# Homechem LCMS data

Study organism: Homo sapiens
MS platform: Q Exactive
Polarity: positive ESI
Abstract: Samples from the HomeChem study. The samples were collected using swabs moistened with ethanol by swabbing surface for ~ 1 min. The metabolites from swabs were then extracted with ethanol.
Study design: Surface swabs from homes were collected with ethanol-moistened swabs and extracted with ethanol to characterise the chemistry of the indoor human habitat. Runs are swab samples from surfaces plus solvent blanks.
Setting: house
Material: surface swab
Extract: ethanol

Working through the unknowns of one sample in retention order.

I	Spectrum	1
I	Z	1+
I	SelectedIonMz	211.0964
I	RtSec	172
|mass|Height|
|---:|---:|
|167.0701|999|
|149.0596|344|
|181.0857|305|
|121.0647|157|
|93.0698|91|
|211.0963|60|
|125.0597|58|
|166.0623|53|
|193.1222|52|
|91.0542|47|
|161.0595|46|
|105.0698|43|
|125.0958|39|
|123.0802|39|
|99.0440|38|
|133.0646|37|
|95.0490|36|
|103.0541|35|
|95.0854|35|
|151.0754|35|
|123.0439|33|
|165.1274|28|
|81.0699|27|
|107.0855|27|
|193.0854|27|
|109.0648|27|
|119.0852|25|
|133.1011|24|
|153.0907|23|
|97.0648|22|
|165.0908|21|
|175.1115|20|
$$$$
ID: Ion formula C11H15O4+; adduct and structure open. A better scan would help confirm this. Confidence 0.98.
Fragment ions: 91.0542: C7H7+; 93.0698: C7H9+; 105.0698: C8H9+; 121.0647: C8H9O+ (C3H6O3 lost); 125.0597: C7H9O2+ (C4H6O2 lost); 149.0596: C9H9O2+ (C2H6O2 lost); 161.0595: C10H9O2+ (CH6O2 lost); 167.0701: C9H11O3+ (C2H4O lost); 181.0857: C10H13O3+ (CH2O lost); 211.0963: C11H15O4+ (precursor)

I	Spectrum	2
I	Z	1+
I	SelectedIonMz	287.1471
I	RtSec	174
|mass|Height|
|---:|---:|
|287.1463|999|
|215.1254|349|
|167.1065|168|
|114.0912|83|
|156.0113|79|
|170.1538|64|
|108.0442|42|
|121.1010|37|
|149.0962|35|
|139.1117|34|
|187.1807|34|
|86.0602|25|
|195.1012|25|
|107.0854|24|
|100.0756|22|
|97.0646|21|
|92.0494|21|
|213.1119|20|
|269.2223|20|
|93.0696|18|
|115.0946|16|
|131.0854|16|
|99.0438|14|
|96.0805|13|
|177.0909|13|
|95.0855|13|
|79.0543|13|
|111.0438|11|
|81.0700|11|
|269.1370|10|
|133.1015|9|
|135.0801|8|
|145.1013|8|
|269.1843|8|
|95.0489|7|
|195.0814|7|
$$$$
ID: Best ion formula, uncertain: C12H24NaO6+. Confidence 0.59.
Fragment ions: 93.0696: C7H9+; 97.0646: C6H9O+; 107.0854: C8H11+; 121.1010: C9H13+; 131.0854: C10H11+; 139.1117: C9H15O+; 149.0962: C10H13O+; 167.1065: C10H15O2+; 195.1012: C11H15O3+ (CH9NaO3 lost); 213.1119: C11H17O4+ (CH7NaO2 lost); 215.1254: C9H20NaO4+ (C3H4O2 lost); 287.1463: C12H24NaO6+ (precursor)
Ranked candidates for C12H24O6 [M+Na]+: 0.28 3-[2-[2-(2-propoxyethoxy)ethoxy]ethoxy]propanoic acid, CCCOCCOCCOCCOCCC(=O)O; 0.72 not listed

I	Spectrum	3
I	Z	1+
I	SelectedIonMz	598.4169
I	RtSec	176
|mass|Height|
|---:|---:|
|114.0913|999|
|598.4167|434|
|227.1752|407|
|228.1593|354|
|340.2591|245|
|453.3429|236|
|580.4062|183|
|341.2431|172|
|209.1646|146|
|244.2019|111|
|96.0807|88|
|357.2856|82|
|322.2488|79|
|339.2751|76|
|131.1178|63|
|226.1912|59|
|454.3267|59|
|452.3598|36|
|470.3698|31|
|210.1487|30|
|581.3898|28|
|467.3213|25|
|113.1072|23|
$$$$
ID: C30H56N5O7+; most likely C30H55N5O7 as [M+H]+. No structure assigned. Class: Fatty Acyls. Confidence 0.82.
Fragment ions: 96.0807: C6H10N+; 114.0913: C6H12NO+; 131.1178: C6H15N2O+; 209.1646: C12H21N2O+; 226.1912: C12H24N3O+; 227.1752: C12H23N2O2+; 228.1593: C12H22NO3+; 244.2019: C12H26N3O2+; 322.2488: C18H32N3O2+; 339.2751: C18H35N4O2+; 340.2591: C18H34N3O3+; 341.2431: C18H33N2O4+; 357.2856: C18H37N4O3+; 453.3429: C24H45N4O4+; 454.3267: C24H44N3O5+; 580.4062: C30H54N5O6+ (H2O lost); 598.4167: C30H56N5O7+ (precursor)
Ranked candidates for C30H55N5O7 [M+H]+: 0.10 NC(=O)CCCCCNC(=O)CCCCCNC(=O)CCCCCNC(=O)CCCCCNC(=O)CCCCC(=O)O (in silico); 0.90 not listed

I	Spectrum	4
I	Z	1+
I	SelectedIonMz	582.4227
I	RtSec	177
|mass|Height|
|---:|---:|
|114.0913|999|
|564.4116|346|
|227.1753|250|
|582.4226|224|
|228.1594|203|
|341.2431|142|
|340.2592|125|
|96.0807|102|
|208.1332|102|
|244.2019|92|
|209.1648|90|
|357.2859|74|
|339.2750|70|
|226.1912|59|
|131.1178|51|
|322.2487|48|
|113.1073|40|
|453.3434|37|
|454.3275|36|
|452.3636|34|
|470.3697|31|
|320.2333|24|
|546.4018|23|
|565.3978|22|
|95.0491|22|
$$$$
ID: C30H56N5O6+; most likely C30H55N5O6 as [M+H]+. No structure assigned. Confidence 0.71.
Fragment ions: 96.0807: C6H10N+; 113.1073: C6H13N2+; 114.0913: C6H12NO+; 131.1178: C6H15N2O+; 208.1332: C12H18NO2+; 209.1648: C12H21N2O+; 226.1912: C12H24N3O+; 227.1753: C12H23N2O2+; 228.1594: C12H22NO3+; 244.2019: C12H26N3O2+; 322.2487: C18H32N3O2+; 339.2750: C18H35N4O2+; 340.2592: C18H34N3O3+; 341.2431: C18H33N2O4+; 357.2859: C18H37N4O3+; 564.4116: C30H54N5O5+ (H2O lost); 582.4226: C30H56N5O6+ (precursor)

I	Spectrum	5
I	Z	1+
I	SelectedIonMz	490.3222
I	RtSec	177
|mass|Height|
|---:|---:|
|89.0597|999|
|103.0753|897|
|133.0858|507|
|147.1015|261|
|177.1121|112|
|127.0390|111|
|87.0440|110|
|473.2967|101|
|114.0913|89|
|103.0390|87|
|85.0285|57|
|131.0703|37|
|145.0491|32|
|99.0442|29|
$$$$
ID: [M+NH4]+ of C21H44O11, probably COCCOCCOCCOCCOCCOCCOCCOCCOCCOCCO. Class: Organooxygen compounds. Confidence 0.75.
Fragment ions: 85.0285: C4H5O2+; 87.0440: C4H7O2+; 89.0597: C4H9O2+; 103.0390: C4H7O3+; 103.0753: C5H11O2+ (piece *CCOCCOC); 127.0390: C6H7O3+; 133.0858: C6H13O3+; 147.1015: C7H15O3+ (piece *CCOCCOCCOC); 177.1121: C8H17O4+; 473.2967: C21H45O11+ (NH3 lost)
Ranked candidates for C21H44O11 [M+NH4]+: 0.75 COCCOCCOCCOCCOCCOCCOCCOCCOCCOCCO; 0.25 not listed

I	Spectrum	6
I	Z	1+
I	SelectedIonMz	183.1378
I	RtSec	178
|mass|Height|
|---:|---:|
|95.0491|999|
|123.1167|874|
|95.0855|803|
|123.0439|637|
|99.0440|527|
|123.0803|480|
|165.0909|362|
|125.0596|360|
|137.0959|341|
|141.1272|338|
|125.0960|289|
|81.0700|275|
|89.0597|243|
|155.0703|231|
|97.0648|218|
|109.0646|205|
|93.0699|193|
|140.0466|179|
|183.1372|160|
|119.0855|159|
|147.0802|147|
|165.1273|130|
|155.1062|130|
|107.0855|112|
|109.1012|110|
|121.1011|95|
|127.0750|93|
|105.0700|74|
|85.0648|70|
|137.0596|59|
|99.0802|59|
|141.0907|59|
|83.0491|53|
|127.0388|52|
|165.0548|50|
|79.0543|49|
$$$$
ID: C11H19O2+; most likely C11H18O2 as [M+H]+. No structure assigned. Confidence 0.83.
Fragment ions: 79.0543: C6H7+; 81.0700: C6H9+; 83.0491: C5H7O+; 85.0648: C5H9O+ (C6H10O lost); 93.0699: C7H9+ (C4H10O2 lost); 95.0491: C6H7O+ (C5H12O lost); 95.0855: C7H11+ (C4H8O2 lost); 97.0648: C6H9O+ (C5H10O lost); 99.0440: C5H7O2+ (C6H12 lost); 99.0802: C6H11O+ (C5H8O lost); 105.0700: C8H9+ (C3H10O2 lost); 107.0855: C8H11+ (C3H8O2 lost); 109.0646: C7H9O+ (C4H10O lost); 109.1012: C8H13+ (C3H6O2 lost); 119.0855: C9H11+ (C2H8O2 lost); 121.1011: C9H13+ (C2H6O2 lost); 123.0803: C8H11O+ (C3H8O lost); 123.1167: C9H15+ (C2H4O2 lost); 125.0596: C7H9O2+ (C4H10 lost); 127.0750: C7H11O2+ (C4H8 lost); 137.0959: C9H13O+ (C2H6O lost); 141.0907: C8H13O2+ (C3H6 lost); 141.1272: C9H17O+ (C2H2O lost); 155.1062: C9H15O2+ (C2H4 lost); 165.1273: C11H17O+ (H2O lost); 183.1372: C11H19O2+ (precursor)
Ranked candidates for C11H18O2 [M+H]+: 0.11 6-(3-hexenyl)tetrahydro-2H-pyran-2-one, CCC=CCCC1CCCC(=O)O1; 0.89 not listed

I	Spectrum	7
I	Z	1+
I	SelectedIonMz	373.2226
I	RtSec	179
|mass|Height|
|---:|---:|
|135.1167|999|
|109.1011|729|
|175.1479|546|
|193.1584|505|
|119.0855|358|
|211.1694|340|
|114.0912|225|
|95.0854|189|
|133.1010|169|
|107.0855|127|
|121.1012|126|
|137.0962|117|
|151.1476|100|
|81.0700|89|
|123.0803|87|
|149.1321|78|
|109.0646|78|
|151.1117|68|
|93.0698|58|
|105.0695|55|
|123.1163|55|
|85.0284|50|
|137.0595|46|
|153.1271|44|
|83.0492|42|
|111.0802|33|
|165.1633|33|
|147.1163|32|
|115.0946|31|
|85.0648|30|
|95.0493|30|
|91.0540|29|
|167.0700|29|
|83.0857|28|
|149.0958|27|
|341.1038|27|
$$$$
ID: C19H33O7+; most likely C19H32O7 as [M+H]+. No structure assigned. Class: Fatty Acyls. Confidence 0.96.
Fragment ions: 81.0700: C6H9+; 83.0492: C5H7O+; 85.0284: C4H5O2+; 93.0698: C7H9+; 95.0854: C7H11+; 105.0695: C8H9+; 107.0855: C8H11+; 109.0646: C7H9O+; 109.1011: C8H13+; 119.0855: C9H11+; 121.1012: C9H13+; 123.0803: C8H11O+; 123.1163: C9H15+; 133.1010: C10H13+; 135.1167: C10H15+; 137.0595: C8H9O2+; 137.0962: C9H13O+; 149.1321: C11H17+; 151.1117: C10H15O+; 151.1476: C11H19+; 153.1271: C10H17O+; 175.1479: C13H19+; 193.1584: C13H21O+; 211.1694: C13H23O2+
Ranked candidates for C19H32O7 [M+H]+: 0.12 CC1=CC(=O)CC(C)(C)C1CCC(C)OC1OC(CO)C(O)C(O)C1O; 0.88 not listed

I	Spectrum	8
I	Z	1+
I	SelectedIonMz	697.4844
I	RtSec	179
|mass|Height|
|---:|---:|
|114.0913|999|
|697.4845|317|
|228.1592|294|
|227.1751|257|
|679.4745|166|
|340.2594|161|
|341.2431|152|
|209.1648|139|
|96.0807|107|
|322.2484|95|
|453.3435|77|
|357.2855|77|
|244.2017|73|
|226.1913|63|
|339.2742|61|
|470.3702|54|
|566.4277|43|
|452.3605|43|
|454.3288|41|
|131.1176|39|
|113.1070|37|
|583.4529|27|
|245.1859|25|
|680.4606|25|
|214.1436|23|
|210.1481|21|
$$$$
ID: C35H65N6O8+; most likely C35H64N6O8 as [M+H]+. No structure assigned. Confidence 0.84.
Fragment ions: 96.0807: C6H10N+; 114.0913: C6H12NO+; 209.1648: C12H21N2O+; 226.1913: C12H24N3O+; 227.1751: C12H23N2O2+; 228.1592: C12H22NO3+; 244.2017: C12H26N3O2+; 322.2484: C18H32N3O2+; 339.2742: C18H35N4O2+; 340.2594: C18H34N3O3+; 357.2855: C18H37N4O3+; 470.3702: C24H48N5O4+; 566.4277: C30H56N5O5+; 679.4745: C35H63N6O7+ (H2O lost); 697.4845: C35H65N6O8+ (precursor)
Ranked candidates for C35H64N6O8 [M+H]+: 0.10 NC(=O)CCCCCNC(=O)CCCCCNC(=O)CCCCCNC(=O)CCCCCNC(=O)CCCCCNC(=O)CCCC(=O)O (in silico); 0.90 not listed

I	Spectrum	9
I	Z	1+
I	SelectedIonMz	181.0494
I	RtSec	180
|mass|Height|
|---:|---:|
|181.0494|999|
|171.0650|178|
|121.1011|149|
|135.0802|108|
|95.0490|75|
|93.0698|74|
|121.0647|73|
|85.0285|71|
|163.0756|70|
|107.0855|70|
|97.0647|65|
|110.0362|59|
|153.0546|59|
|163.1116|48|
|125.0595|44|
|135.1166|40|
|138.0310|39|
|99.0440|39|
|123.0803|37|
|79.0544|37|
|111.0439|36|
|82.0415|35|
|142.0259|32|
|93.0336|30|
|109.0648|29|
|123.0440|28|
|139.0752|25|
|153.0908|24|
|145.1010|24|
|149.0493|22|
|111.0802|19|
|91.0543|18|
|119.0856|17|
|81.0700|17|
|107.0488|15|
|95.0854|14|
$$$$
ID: Ion formula C9H9O4+; adduct and structure open. Confidence 0.99.
Fragment ions: 79.0544: C6H7+; 81.0700: C6H9+ (C3O4 lost); 85.0285: C4H5O2+ (C5H4O2 lost); 91.0543: C7H7+ (C2H2O4 lost); 93.0336: C6H5O+ (C3H4O3 lost); 93.0698: C7H9+ (C2O4 lost); 95.0490: C6H7O+ (C3H2O3 lost); 97.0647: C6H9O+ (C3O3 lost); 99.0440: C5H7O2+ (C4H2O2 lost); 107.0488: C7H7O+ (C2H2O3 lost); 109.0648: C7H9O+ (C2O3 lost); 110.0362: C6H6O2+•; 111.0439: C6H7O2+ (C3H2O2 lost); 123.0440: C7H7O2+ (C2H2O2 lost); 125.0595: C7H9O2+ (C2O2 lost); 138.0310: C7H6O3+•; 142.0259: C6H6O4+•; 153.0546: C8H9O3+ (CO lost); 181.0494: C9H9O4+ (precursor)

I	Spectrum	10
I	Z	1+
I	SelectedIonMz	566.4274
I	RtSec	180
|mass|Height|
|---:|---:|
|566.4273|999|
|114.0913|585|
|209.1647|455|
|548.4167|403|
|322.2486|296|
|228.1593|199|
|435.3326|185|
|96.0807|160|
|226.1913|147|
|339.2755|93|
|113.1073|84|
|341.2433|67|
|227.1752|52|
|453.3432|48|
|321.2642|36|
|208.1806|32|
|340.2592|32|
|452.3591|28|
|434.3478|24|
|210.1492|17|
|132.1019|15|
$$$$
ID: Tentatively O=C1CCCCCNC(=O)CCCCCNC(=O)CCCCCNC(=O)CCCCCNC(=O)CCCCCN1 (C30H55N5O5, [M+H]+). Confidence 0.58.
Fragment ions: 96.0807: C6H10N+; 113.1073: C6H13N2+; 114.0913: C6H12NO+; 208.1806: C12H22N3+; 209.1647: C12H21N2O+; 226.1913: C12H24N3O+; 227.1752: C12H23N2O2+; 228.1593: C12H22NO3+; 322.2486: C18H32N3O2+; 339.2755: C18H35N4O2+; 340.2592: C18H34N3O3+; 341.2433: C18H33N2O4+; 434.3478: C24H44N5O2+; 435.3326: C24H43N4O3+; 452.3591: C24H46N5O3+; 453.3432: C24H45N4O4+; 548.4167: C30H54N5O4+ (H2O lost); 566.4273: C30H56N5O5+ (precursor)
Ranked candidates for C30H55N5O5 [M+H]+: 0.58 O=C1CCCCCNC(=O)CCCCCNC(=O)CCCCCNC(=O)CCCCCNC(=O)CCCCCN1; 0.42 not listed

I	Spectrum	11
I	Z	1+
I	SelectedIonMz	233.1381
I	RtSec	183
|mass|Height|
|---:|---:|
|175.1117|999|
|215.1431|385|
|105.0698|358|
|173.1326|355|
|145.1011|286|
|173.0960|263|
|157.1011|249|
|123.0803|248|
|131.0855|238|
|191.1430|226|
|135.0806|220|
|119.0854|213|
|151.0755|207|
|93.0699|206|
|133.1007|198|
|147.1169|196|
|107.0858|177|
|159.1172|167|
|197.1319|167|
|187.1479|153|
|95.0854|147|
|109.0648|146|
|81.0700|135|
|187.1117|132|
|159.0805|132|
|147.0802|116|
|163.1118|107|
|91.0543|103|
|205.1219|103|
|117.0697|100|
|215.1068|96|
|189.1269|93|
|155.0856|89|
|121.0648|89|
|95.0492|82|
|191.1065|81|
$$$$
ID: Ion formula C11H21O5+; adduct and structure open. This ion alone may not settle the call.

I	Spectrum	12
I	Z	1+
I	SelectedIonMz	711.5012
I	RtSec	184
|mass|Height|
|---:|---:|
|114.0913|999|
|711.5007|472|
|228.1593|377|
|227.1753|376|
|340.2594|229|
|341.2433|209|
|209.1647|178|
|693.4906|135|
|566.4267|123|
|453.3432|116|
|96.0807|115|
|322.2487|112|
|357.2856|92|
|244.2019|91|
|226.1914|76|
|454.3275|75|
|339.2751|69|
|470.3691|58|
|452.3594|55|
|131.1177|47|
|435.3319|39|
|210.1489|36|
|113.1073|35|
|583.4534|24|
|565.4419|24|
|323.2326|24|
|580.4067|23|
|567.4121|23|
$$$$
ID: Best ion formula, uncertain: C36H67N6O8+. Confidence 0.60.
Fragment ions: 96.0807: C6H10N+; 114.0913: C6H12NO+; 131.1177: C6H15N2O+; 209.1647: C12H21N2O+; 226.1914: C12H24N3O+; 227.1753: C12H23N2O2+; 228.1593: C12H22NO3+; 244.2019: C12H26N3O2+; 322.2487: C18H32N3O2+; 339.2751: C18H35N4O2+; 340.2594: C18H34N3O3+; 357.2856: C18H37N4O3+; 454.3275: C24H44N3O5+; 470.3691: C24H48N5O4+; 566.4267: C30H56N5O5+; 693.4906: C36H65N6O7+ (H2O lost); 711.5007: C36H67N6O8+ (precursor)
Ranked candidates for C36H66N6O8 [M+H]+: 0.10 NC(=O)CCCCCNC(=O)CCCCCNC(=O)CCCCCNC(=O)CCCCCNC(=O)CCCCCNC(=O)CCCCC(=O)O (in silico); 0.90 not listed

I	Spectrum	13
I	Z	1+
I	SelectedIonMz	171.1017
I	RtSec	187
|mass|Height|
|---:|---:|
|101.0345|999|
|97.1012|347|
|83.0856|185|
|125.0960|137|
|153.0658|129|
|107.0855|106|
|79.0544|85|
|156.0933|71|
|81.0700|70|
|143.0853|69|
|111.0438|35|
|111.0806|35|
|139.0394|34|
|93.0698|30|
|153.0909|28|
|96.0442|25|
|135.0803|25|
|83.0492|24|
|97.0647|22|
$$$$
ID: Ion formula C9H15O3+; adduct and structure open.

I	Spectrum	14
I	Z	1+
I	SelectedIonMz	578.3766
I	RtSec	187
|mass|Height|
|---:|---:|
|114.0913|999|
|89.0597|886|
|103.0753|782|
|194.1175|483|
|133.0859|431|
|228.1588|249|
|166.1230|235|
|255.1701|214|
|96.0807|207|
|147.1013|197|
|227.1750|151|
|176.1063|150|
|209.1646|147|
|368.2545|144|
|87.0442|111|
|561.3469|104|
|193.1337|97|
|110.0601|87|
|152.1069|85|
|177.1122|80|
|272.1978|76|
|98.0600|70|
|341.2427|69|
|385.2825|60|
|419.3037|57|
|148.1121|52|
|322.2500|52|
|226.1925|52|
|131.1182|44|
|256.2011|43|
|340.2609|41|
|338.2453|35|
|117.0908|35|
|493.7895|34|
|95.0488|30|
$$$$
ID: Best ion formula, uncertain: C25H56NO13+. A better scan would help confirm this. Confidence 0.62.
Fragment ions: 87.0442: C4H7O2+; 89.0597: C4H9O2+; 103.0753: C5H11O2+; 133.0859: C6H13O3+; 147.1013: C7H15O3+; 152.1069: C9H14NO+; 166.1230: C10H16NO+; 176.1063: C11H14NO+; 177.1122: C8H17O4+; 194.1175: C11H16NO2+; 228.1588: C12H22NO3+; 561.3469: C25H53O13+ (NH3 lost)

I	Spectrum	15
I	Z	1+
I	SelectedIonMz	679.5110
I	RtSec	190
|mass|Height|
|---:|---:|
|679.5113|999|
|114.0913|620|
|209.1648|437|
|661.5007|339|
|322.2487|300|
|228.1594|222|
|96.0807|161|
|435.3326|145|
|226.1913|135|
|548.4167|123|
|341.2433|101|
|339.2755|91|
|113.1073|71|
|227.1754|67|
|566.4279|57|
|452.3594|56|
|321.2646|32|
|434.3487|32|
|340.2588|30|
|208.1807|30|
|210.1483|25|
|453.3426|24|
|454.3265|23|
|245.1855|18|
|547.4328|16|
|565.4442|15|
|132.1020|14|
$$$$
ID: Best ion formula, uncertain: C36H67N6O6+. A better scan would help confirm this. Confidence 0.56.
Fragment ions: 96.0807: C6H10N+; 113.1073: C6H13N2+; 114.0913: C6H12NO+; 208.1807: C12H22N3+; 209.1648: C12H21N2O+; 226.1913: C12H24N3O+; 227.1754: C12H23N2O2+; 228.1594: C12H22NO3+; 322.2487: C18H32N3O2+; 339.2755: C18H35N4O2+; 340.2588: C18H34N3O3+; 435.3326: C24H43N4O3+; 452.3594: C24H46N5O3+; 548.4167: C30H54N5O4+; 566.4279: C30H56N5O5+; 661.5007: C36H65N6O5+ (H2O lost); 679.5113: C36H67N6O6+ (precursor)
